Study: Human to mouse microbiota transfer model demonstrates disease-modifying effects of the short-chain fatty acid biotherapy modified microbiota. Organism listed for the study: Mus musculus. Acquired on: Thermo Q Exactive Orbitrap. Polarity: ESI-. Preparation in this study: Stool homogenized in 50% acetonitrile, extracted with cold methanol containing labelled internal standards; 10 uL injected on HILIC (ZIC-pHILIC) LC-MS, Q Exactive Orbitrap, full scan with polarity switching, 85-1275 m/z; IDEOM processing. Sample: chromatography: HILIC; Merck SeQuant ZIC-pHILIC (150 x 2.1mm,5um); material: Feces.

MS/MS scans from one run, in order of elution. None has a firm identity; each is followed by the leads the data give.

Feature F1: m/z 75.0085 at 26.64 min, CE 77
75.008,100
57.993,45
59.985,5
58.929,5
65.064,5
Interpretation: Ion formula probably C2H3O3-. The spectrum may be mixed.

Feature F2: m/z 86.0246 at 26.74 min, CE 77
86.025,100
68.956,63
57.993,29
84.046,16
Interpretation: Mass differences fit C2H4 to 57.993. Likely formula C3H5NO2 ([M-H]-, ion C3H4NO2-).

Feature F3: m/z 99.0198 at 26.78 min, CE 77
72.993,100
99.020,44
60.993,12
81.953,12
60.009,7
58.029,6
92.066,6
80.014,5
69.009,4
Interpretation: No confident match or formula. The spectrum may be mixed.

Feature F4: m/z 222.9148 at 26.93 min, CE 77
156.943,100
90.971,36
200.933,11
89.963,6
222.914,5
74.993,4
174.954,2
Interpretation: Likely inorganic or metal-containing ion. (p = 0.80)

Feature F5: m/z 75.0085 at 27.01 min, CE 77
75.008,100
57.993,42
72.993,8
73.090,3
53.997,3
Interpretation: Ion formula probably C2H3O3-. The spectrum may be mixed.

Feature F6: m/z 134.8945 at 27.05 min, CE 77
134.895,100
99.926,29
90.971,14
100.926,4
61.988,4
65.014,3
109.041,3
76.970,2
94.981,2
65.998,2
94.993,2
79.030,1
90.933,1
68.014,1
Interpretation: Likely inorganic or metal-containing ion. (p = 0.80) The spectrum may be mixed.

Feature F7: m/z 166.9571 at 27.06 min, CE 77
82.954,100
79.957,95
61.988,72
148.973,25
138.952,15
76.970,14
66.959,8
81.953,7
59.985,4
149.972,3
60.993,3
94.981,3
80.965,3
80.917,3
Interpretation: Likely inorganic or metal-containing ion. (p = 0.80)

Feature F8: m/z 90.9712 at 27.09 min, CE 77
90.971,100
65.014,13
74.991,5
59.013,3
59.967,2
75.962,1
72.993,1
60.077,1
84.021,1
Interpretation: Unknown.
